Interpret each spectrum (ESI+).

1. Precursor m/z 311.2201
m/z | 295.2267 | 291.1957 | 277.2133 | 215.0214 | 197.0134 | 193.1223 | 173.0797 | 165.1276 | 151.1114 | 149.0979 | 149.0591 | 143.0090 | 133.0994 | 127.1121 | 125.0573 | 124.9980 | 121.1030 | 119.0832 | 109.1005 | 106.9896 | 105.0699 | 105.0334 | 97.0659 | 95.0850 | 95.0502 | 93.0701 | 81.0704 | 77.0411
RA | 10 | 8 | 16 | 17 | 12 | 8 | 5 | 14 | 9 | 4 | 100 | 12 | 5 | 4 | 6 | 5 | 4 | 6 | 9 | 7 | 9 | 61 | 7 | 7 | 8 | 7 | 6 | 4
Tentative composition C18H31O4+. This scan alone may not settle the call. RT = 5.8 min.
Annotated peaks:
  81.0704 C6H9+
  93.0701 C7H9+
  95.0502 C6H7O+
  95.0850 C7H11+
  97.0659 C6H9O+
  105.0334 C7H5O+
  105.0699 C8H9+
  109.1005 C8H13+
  121.1030 C9H13+
  127.1121 C8H15O+
  149.0591 C9H9O2+
  149.0979 C10H13O+
  151.1114 C10H15O+
  165.1276 C11H17O+
  173.0797 C8H13O4+
  193.1223 C12H17O2+

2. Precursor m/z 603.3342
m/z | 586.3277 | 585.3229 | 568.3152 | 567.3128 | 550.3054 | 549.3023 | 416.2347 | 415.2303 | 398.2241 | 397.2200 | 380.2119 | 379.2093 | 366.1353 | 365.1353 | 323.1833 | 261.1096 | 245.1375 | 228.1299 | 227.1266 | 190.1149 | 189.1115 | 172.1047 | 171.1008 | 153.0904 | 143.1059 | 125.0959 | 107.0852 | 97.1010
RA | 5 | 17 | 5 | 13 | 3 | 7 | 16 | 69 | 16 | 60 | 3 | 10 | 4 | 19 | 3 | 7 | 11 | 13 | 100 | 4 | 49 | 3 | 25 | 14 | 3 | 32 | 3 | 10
Tentative composition C30H51O12+. Another ion of the same compound would help confirm this. RT = 5.8 min.
Annotated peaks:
  97.1010 C7H13+
  125.0959 C8H13O+
  153.0904 C9H13O2+
  171.1008 C9H15O3+
  189.1115 C9H17O4+
  227.1266 C12H19O4+
  245.1375 C12H21O5+
  261.1096 C15H17O4+
  379.2093 C21H31O6+
  397.2200 C21H33O7+
  415.2303 C21H35O8+
  549.3023 C30H45O9+
  567.3128 C30H47O10+
  585.3229 C30H49O11+

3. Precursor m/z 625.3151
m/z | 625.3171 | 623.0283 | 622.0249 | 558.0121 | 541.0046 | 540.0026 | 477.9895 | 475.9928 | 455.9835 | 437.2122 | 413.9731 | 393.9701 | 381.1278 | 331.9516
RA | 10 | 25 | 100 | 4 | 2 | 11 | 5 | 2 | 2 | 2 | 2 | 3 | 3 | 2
Tentative composition C30H50NaO12+. This scan alone may not settle the call. Some main peaks are unassigned, so the spectrum may be mixed. RT = 5.9 min

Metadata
Organism or sample type: Homo sapiens
Acquired on: maXis
Preparation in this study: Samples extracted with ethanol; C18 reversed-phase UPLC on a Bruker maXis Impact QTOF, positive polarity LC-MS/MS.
Material: oral cavity swab
Clinical group: healthy late preterm infant
Method: C18 RP-UPLC maXis Impact positive mode
